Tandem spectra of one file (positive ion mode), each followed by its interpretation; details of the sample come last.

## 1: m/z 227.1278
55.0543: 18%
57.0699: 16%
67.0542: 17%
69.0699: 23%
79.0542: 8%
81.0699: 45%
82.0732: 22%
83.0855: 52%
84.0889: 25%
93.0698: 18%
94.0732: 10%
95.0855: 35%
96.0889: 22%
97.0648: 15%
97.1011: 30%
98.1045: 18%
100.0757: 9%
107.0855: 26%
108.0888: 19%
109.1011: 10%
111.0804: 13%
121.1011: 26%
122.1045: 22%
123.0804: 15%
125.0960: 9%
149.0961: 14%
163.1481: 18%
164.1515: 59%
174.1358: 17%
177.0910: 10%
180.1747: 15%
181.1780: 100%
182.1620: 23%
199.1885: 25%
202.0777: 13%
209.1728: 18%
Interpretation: Composition C12H19O4+; not identified further. A better scan would help confirm this. Retention 406 s.

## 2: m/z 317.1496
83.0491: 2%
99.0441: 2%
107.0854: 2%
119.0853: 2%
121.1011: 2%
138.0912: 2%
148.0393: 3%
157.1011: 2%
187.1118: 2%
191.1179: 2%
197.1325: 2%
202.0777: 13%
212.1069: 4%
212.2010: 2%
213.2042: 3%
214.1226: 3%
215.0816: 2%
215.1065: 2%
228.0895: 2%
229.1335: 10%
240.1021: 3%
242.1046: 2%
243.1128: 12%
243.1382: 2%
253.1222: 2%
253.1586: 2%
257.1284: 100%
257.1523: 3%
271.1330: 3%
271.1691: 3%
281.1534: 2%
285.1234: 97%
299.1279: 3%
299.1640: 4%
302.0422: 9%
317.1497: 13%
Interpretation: Ion C17H21N2O4+, likely [M+H]+ of C17H20N2O4; structure open. Estimated probability 0.82. Retention 391 s.
Fragment ions: 229.1335 C14H17N2O+; 243.1128 C14H15N2O2+; 257.1284 C15H17N2O2+; 285.1234 C16H17N2O3+; 317.1497 C17H21N2O4+ precursor

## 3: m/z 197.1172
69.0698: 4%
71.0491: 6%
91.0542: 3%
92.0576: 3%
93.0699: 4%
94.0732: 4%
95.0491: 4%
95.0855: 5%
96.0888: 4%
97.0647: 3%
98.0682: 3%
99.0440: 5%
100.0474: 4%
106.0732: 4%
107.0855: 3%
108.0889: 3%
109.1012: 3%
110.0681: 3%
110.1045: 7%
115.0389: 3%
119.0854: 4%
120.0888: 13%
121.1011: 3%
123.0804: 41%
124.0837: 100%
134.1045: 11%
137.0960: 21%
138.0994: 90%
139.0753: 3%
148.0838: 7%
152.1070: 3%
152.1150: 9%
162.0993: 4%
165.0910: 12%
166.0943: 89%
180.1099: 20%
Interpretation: Composition C11H17O3+; not identified further. A better scan would help confirm this. Some main peaks are unassigned, so the spectrum may be mixed. Retention 370 s.

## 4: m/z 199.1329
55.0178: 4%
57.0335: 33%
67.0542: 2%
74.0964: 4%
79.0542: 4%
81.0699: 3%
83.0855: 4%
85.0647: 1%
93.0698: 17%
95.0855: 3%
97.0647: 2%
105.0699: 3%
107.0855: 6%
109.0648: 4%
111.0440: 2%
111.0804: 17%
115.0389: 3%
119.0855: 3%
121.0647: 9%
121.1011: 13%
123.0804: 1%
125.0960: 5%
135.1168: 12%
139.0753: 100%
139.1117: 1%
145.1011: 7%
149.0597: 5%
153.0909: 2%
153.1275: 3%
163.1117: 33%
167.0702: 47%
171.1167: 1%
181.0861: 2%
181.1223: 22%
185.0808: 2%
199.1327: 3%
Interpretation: Ion C11H19O3+, likely [M+H]+ of C11H18O3; structure open. Estimated probability 0.80. Retention 355 s.
Fragment ions: 55.0178 C3H3O+; 57.0335 C3H5O+; 83.0855 C6H11+; 93.0698 C7H9+; 107.0855 C8H11+; 111.0804 C7H11O+; 121.0647 C8H9O+; 125.0960 C8H13O+; 135.1168 C10H15+; 139.0753 C8H11O2+; 145.1011 C11H13+; 163.1117 C11H15O+; 181.1223 C11H17O2+; 199.1327 C11H19O3+ precursor

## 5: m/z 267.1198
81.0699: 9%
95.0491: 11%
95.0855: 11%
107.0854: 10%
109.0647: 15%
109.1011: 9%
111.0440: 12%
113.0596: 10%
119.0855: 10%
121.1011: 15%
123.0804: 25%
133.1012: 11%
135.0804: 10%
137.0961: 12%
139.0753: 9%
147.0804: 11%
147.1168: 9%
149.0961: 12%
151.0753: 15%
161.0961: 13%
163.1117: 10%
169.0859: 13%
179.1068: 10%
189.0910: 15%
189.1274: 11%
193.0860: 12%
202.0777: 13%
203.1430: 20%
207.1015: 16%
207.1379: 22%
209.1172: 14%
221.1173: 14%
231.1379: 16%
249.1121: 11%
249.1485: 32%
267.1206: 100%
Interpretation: Ion formula probably C12H20NaO5+. Estimated probability 0.61. Retention 352 s.
Fragment ions: 81.0699 C6H9+; 95.0491 C6H7O+; 95.0855 C7H11+; 107.0854 C8H11+; 109.0647 C7H9O+; 109.1011 C8H13+; 111.0440 C6H7O2+; 113.0596 C6H9O2+; 119.0855 C9H11+; 133.1012 C10H13+; 135.0804 C9H11O+; 139.0753 C8H11O2+; 147.0804 C10H11O+; 147.1168 C11H15+; 149.0961 C10H13O+; 151.0753 C9H11O2+; 161.0961 C11H13O+; 163.1117 C11H15O+; 169.0859 C9H13O3+; 179.1068 C11H15O2+; 189.0910 C12H13O2+; 193.0860 C11H13O3+; 207.1015 C12H15O3+; 209.1172 C12H17O3+; 267.1206 C12H20NaO5+ precursor

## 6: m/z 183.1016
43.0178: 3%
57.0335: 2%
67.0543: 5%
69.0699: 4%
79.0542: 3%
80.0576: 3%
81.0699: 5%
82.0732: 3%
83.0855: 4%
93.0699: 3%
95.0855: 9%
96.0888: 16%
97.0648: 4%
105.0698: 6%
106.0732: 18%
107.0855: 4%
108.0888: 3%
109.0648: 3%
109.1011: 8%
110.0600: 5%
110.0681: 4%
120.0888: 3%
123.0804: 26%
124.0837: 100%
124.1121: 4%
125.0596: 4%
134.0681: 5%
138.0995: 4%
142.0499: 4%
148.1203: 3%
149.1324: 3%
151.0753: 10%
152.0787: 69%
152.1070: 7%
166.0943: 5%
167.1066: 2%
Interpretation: Ion C10H15O3+, likely [M+H]+ of C10H14O3; structure open. Some main peaks are unassigned, so the spectrum may be mixed. Retention 329 s.

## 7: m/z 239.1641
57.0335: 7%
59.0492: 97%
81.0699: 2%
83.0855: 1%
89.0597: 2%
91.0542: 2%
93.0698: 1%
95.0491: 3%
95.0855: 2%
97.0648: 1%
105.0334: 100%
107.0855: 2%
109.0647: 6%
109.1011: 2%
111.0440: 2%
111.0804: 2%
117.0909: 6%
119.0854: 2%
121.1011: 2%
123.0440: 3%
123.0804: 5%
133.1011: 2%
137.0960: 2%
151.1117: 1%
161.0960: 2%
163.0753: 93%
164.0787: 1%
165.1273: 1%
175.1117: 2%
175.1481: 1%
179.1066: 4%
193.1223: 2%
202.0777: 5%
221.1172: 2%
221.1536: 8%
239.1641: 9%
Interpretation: Composition C14H23O3+; not identified further. A better scan would help confirm this. Estimated probability 0.97. Retention 425 s.
Fragment ions: 57.0335 C3H5O+; 59.0492 C3H7O+; 105.0334 C7H5O+; 109.0647 C7H9O+; 117.0909 C6H13O2+; 221.1536 C14H21O2+; 239.1641 C14H23O3+ precursor

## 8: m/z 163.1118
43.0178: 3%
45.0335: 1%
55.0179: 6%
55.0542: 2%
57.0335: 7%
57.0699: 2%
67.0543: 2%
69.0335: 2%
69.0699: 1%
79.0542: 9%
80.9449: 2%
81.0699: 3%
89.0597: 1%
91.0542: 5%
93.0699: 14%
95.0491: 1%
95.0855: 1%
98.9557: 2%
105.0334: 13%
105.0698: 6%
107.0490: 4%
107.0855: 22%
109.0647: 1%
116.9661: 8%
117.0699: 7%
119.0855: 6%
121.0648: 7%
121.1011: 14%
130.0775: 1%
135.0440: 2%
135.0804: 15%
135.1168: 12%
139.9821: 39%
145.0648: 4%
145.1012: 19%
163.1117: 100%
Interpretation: Composition C11H15O+; not identified further. Estimated probability 1.00. Retention 356 s.
Fragment ions: 43.0178 C2H3O+; 55.0179 C3H3O+; 55.0542 C4H7+; 57.0335 C3H5O+; 57.0699 C4H9+; 67.0543 C5H7+; 69.0335 C4H5O+; 79.0542 C6H7+; 81.0699 C6H9+; 91.0542 C7H7+; 93.0699 C7H9+; 105.0334 C7H5O+; 105.0698 C8H9+; 107.0490 C7H7O+; 107.0855 C8H11+; 117.0699 C9H9+; 119.0855 C9H11+; 121.0648 C8H9O+; 135.0804 C9H11O+; 135.1168 C10H15+; 145.1012 C11H13+; 163.1117 C11H15O+ precursor

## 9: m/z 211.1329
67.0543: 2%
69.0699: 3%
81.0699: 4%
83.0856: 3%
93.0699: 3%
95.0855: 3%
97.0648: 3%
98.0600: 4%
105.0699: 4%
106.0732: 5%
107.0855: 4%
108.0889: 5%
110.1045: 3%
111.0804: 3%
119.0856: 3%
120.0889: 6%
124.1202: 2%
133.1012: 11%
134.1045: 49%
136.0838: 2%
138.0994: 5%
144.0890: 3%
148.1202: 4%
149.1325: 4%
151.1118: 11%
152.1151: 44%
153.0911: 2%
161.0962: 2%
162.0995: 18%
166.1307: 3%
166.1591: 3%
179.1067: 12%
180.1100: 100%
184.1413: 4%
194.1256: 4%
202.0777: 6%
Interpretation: Ion C12H19O3+, likely [M+H]+ of C12H18O3; structure open. Some main peaks are unassigned, so the spectrum may be mixed. Retention 421 s.

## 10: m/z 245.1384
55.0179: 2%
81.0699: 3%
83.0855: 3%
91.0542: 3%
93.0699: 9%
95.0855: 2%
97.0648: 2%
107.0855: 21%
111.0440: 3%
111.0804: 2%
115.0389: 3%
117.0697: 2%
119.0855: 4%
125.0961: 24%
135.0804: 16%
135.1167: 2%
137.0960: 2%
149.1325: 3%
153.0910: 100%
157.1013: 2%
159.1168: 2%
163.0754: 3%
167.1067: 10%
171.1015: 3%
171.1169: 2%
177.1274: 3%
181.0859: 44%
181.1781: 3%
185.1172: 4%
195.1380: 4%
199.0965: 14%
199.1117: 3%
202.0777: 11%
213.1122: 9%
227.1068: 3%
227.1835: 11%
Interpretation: [M+H]+ of C12H20O5; a weak lead is dimethyl 4-oxodecanedioate, COC(=O)CCCCCC(=O)CCC(=O)OC or something close to it. Estimated probability 0.52. Retention 409 s.
Candidates for C12H20O5 [M+H]+, with the chance of each: dimethyl 4-oxodecanedioate, COC(=O)CCCCCC(=O)CCC(=O)OC: 38%; dimethyl 5-oxodecanedioate, COC(=O)CCCCC(=O)CCCC(=O)OC: 4%; dimethyl 2-(3-oxobutyl)hexanedioate, COC(=O)CCCC(CCC(C)=O)C(=O)OC: 3%; other: 55%
Fragment ions: 93.0699 C7H9+; 107.0855 C8H11+; 125.0961 C8H13O+; 135.0804 C9H11O+; 153.0910 C9H13O2+; 167.1067 C10H15O2+; 181.0859 C10H13O3+; 185.1172 C10H17O3+; 199.0965 C10H15O4+; 213.1122 C11H17O4+

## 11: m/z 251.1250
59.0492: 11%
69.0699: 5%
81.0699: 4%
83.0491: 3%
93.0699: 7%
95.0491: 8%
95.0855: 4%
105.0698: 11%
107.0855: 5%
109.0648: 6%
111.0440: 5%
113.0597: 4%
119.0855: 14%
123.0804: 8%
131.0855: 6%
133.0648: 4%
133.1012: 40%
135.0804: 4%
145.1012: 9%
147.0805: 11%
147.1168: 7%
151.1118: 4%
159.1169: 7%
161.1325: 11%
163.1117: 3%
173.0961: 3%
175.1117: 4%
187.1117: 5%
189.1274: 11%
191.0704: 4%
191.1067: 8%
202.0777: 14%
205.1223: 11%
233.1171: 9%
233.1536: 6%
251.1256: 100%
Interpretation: Ion formula probably C12H20NaO4+. A better scan would help confirm this. Estimated probability 0.65. Retention 363 s.
Fragment ions: 59.0492 C3H7O+; 69.0699 C5H9+; 81.0699 C6H9+; 83.0491 C5H7O+; 93.0699 C7H9+; 95.0491 C6H7O+; 95.0855 C7H11+; 105.0698 C8H9+; 107.0855 C8H11+; 109.0648 C7H9O+; 111.0440 C6H7O2+; 113.0597 C6H9O2+; 119.0855 C9H11+; 131.0855 C10H11+; 133.0648 C9H9O+; 133.1012 C10H13+; 135.0804 C9H11O+; 145.1012 C11H13+; 147.0805 C10H11O+; 147.1168 C11H15+; 151.1118 C10H15O+; 159.1169 C12H15+; 163.1117 C11H15O+; 173.0961 C12H13O+; 175.1117 C12H15O+; 191.1067 C12H15O2+; 251.1256 C12H20NaO4+ precursor

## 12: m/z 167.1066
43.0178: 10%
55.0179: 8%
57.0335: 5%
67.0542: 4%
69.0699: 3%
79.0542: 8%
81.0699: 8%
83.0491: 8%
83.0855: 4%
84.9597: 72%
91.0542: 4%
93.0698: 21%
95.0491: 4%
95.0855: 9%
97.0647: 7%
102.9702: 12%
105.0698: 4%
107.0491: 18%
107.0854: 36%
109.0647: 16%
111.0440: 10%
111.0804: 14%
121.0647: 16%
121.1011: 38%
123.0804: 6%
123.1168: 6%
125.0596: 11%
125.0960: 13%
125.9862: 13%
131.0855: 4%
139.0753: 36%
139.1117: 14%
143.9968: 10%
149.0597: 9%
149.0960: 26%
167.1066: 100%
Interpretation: Composition C10H15O2+; not identified further. A better scan would help confirm this. Estimated probability 0.98. Retention 358 s.
Fragment ions: 43.0178 C2H3O+; 55.0179 C3H3O+; 57.0335 C3H5O+; 67.0542 C5H7+; 69.0699 C5H9+; 79.0542 C6H7+; 81.0699 C6H9+; 83.0491 C5H7O+; 83.0855 C6H11+; 91.0542 C7H7+; 93.0698 C7H9+; 95.0491 C6H7O+; 95.0855 C7H11+; 97.0647 C6H9O+; 105.0698 C8H9+; 107.0491 C7H7O+; 107.0854 C8H11+; 109.0647 C7H9O+; 111.0440 C6H7O2+; 111.0804 C7H11O+; 121.0647 C8H9O+; 125.0596 C7H9O2+; 125.0960 C8H13O+; 131.0855 C10H11+; 139.0753 C8H11O2+; 139.1117 C9H15O+; 149.0960 C10H13O+; 167.1066 C10H15O2+ precursor

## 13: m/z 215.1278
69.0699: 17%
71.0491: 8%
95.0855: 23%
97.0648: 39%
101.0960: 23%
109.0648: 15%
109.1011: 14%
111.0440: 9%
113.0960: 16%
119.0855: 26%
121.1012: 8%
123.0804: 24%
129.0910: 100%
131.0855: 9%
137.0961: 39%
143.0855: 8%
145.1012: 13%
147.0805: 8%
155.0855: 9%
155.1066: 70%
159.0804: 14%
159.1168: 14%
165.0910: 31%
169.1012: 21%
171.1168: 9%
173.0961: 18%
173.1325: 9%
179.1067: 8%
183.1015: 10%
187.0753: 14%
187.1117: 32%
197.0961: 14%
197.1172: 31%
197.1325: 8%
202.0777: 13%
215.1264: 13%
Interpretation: Ion C11H19O4+, likely [M+H]+ of C11H18O4; structure open. Estimated probability 0.84. Retention 353 s.
Fragment ions: 69.0699 C5H9+; 71.0491 C4H7O+; 95.0855 C7H11+; 97.0648 C6H9O+; 101.0960 C6H13O+; 109.0648 C7H9O+; 109.1011 C8H13+; 111.0440 C6H7O2+; 113.0960 C7H13O+; 119.0855 C9H11+; 129.0910 C7H13O2+; 131.0855 C10H11+; 143.0855 C11H11+; 147.0805 C10H11O+; 155.1066 C9H15O2+; 165.0910 C10H13O2+; 179.1067 C11H15O2+; 183.1015 C10H15O3+; 197.1172 C11H17O3+; 215.1264 C11H19O4+ precursor

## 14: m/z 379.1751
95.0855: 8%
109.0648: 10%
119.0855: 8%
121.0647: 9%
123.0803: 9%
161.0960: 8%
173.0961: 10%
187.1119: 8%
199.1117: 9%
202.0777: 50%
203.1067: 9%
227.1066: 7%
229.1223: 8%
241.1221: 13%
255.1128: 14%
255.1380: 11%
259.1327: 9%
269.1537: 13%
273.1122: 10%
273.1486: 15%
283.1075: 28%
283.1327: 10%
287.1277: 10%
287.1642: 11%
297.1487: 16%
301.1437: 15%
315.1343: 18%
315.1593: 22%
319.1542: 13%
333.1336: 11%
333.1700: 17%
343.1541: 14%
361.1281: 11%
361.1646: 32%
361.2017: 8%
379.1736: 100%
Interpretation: Ion C20H27O7+, likely [M+H]+ of C20H26O7; structure open. Estimated probability 0.84. Retention 353 s.
Candidates for C20H26O7 [M+H]+, with the chance of each: Chaparrinone, CC1=CC(=O)C(O)C2(C)C1CC1OC(=O)CC3C(C)C(O)C4(O)OCC13C42: 15%; other: 85%
Fragment ions: 95.0855 C7H11+; 109.0648 C7H9O+; 119.0855 C9H11+; 121.0647 C8H9O+; 161.0960 C11H13O+; 173.0961 C12H13O+; 187.1119 C13H15O+; 199.1117 C14H15O+; 203.1067 C13H15O2+; 227.1066 C15H15O2+; 229.1223 C15H17O2+; 241.1221 C16H17O2+; 255.1380 C17H19O2+; 259.1327 C16H19O3+; 269.1537 C18H21O2+; 273.1122 C16H17O4+; 273.1486 C17H21O3+; 283.1327 C18H19O3+; 287.1277 C17H19O4+; 287.1642 C18H23O3+; 297.1487 C19H21O3+; 301.1437 C18H21O4+; 315.1593 C19H23O4+; 319.1542 C18H23O5+; 333.1336 C18H21O6+; 333.1700 C19H25O5+; 343.1541 C20H23O5+; 361.1646 C20H25O6+; 379.1736 C20H27O7+ precursor

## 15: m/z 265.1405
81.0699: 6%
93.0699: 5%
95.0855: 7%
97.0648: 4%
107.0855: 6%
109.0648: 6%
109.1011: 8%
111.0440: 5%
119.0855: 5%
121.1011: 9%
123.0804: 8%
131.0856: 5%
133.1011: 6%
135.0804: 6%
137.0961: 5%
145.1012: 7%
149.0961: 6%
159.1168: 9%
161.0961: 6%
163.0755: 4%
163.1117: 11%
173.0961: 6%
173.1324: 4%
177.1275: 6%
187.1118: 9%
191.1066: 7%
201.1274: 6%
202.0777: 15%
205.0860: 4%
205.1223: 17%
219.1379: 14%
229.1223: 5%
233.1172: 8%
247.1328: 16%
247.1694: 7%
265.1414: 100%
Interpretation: Small ions: 111.0440 C6H7O2+, 109.1011 C8H13+, 109.0648 C7H9O+, 107.0855 C8H11+, 97.0648 C6H9O+, 95.0855 C7H11+, 93.0699 C7H9+, 81.0699 C6H9+. Retention 430 s.

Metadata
Mass spectrometer: Orbitrap Exploris 120
Study design: Interlaboratory LC-MS comparison of marine dissolved organic matter and algal extracts. Samples include an algal extract, a marine DOM sample, and mixtures of the two at different ratios, measured in triplicate with blanks and QC.
Preparation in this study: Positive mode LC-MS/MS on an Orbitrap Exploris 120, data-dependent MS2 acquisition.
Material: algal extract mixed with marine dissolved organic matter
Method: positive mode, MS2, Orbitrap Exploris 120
Study: DOM Interlab LCMS Study - Lab 19
Keywords: Marine DOM, Algal Extract, Interlab LCMS Study
Repository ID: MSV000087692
